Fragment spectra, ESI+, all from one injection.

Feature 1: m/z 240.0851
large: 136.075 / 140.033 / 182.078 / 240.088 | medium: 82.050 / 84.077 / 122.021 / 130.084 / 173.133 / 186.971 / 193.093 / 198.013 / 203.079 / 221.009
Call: Formula candidates: C11H14NO5+ (score 0.78, explains 44%). If right, neutral C11H13NO5, [M+H]+. If C11H14NO5+: peaks explained: 140.033 C6H6NO3+, 136.075 C8H10NO+. It comes off at 0.8 min.

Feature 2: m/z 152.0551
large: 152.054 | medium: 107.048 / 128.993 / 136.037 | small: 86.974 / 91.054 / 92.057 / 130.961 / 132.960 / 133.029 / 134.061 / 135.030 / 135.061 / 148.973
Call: Ion formula C5H6N5O+; adduct and structure open. A better scan would help confirm this. It comes off at 0.8 min.

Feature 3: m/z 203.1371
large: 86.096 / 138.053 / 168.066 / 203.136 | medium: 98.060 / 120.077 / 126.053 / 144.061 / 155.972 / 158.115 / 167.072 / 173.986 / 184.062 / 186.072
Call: Ion formula probably C9H19N2O3+. It comes off at 0.9 min.
Peak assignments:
  203.136 precursor
  158.115 C8H16NO2+ loss of CH3NO
  126.053 C6H8NO2+ loss of C3H11NO
  98.060 C5H8NO+ loss of C4H11NO2
  86.096 C5H12N+ loss of C4H7NO3

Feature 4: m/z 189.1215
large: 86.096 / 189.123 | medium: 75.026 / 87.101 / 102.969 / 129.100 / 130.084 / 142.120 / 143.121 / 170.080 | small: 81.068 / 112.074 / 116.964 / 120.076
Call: Ion C8H17N2O3+, likely [M+H]+ of C8H16N2O3; structure open. Class: Carboxylic acids and derivatives. It comes off at 0.9 min.
Peak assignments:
  189.123 precursor
  130.084 C6H12NO2+ loss of C2H5NO
  129.100 C6H13N2O+ loss of C2H4O2
  112.074 C6H10NO+ loss of C2H7NO2
  86.096 C5H12N+ loss of C3H5NO3
  81.068 C6H9+ loss of C2H8N2O3

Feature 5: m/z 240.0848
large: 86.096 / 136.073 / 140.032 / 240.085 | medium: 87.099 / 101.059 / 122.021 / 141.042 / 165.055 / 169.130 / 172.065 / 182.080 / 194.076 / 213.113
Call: Ion formula probably C11H14NO5+. It comes off at 0.9 min.
Peak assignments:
  240.085 precursor
  182.080 C9H12NO3+ loss of C2H2O2
  140.032 C6H6NO3+ loss of C5H8O2
  101.059 C5H9O2+ loss of C6H5NO3

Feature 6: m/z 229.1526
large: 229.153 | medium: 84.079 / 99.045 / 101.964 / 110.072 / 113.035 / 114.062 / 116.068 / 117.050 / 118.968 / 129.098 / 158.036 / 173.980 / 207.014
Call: Ion formula probably C11H21N2O3+. A better scan would help confirm this. It comes off at 0.9 min.

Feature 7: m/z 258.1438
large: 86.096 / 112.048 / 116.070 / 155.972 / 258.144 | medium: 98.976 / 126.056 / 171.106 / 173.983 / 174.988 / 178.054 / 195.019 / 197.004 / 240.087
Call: Ion formula probably C11H20N3O4+. Another ion of the same compound would help confirm this. It comes off at 0.9 min.

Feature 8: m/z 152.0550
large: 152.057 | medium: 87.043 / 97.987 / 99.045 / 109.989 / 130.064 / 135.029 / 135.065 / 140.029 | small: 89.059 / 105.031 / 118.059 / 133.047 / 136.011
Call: Ion formula probably C5H6N5O+. A better scan would help confirm this. It comes off at 0.9 min.

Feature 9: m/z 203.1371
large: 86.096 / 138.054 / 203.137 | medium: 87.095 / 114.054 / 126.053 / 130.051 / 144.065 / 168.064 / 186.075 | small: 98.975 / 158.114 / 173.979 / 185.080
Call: Ion C9H19N2O3+, likely [M+H]+ of C9H18N2O3; structure open. Class: Carboxylic acids and derivatives. It comes off at 0.9 min.
Peak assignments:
  203.137 precursor
  144.065 C6H10NO3+ loss of C3H9N
  126.053 C6H8NO2+ loss of C3H11NO
  114.054 C5H8NO2+ loss of C4H11NO
  86.096 C5H12N+ loss of C4H7NO3

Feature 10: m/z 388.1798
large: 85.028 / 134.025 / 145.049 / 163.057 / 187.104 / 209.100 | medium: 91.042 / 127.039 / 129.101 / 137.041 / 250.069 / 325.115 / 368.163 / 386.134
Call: Ion formula C14H30NO11+; adduct and structure open. It comes off at 0.9 min.

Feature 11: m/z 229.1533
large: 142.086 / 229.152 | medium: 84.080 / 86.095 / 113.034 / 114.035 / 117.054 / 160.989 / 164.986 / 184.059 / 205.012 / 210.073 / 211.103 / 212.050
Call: Ion formula probably C11H21N2O3+. It comes off at 0.9 min.

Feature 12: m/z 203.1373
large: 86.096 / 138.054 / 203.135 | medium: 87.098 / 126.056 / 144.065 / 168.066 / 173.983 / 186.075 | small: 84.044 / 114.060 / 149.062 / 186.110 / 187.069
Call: Ion C9H19N2O3+, likely [M+H]+ of C9H18N2O3; structure open. Class: Carboxylic acids and derivatives. It comes off at 0.9 min.
Possible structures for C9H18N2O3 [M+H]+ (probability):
  Leu-ala, CC(C)CC(N)C(=O)NC(C)C(=O)O, p=18%
  Ala-Ile, CCC(C)C(NC(=O)C(C)N)C(=O)O, p=4%
  not listed, p=78%
Peak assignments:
  203.135 precursor
  144.065 C6H10NO3+ loss of C3H9N
  86.096 C5H12N+ loss of C4H7NO3

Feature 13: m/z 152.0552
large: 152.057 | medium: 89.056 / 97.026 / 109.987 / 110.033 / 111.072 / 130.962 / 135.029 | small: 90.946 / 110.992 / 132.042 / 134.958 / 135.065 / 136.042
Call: Ion formula probably C5H6N5O+. It comes off at 0.9 min.

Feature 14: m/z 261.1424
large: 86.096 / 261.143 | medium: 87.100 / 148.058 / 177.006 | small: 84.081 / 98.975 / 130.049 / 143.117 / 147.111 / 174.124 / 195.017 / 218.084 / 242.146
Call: Ion C11H21N2O5+, likely [M+H]+ of C11H20N2O5; structure open. Class: Carboxylic acids and derivatives. It comes off at 0.9 min.
Peak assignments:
  261.143 precursor
  148.058 C5H10NO4+ loss of C6H11NO
  147.111 C6H15N2O2+ loss of C5H6O3
  143.117 C7H15N2O+ loss of C4H6O4
  130.049 C5H8NO3+ loss of C6H13NO2
  86.096 C5H12N+ loss of C6H9NO5
  84.081 C5H10N+ loss of C6H11NO5

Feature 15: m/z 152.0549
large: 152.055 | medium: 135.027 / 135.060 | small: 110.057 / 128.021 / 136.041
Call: Ion formula C5H6N5O+; adduct and structure open. A better scan would help confirm this. It comes off at 0.9 min.

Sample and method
Species: Mus musculus
Mass spectrometer: maXis
Preparation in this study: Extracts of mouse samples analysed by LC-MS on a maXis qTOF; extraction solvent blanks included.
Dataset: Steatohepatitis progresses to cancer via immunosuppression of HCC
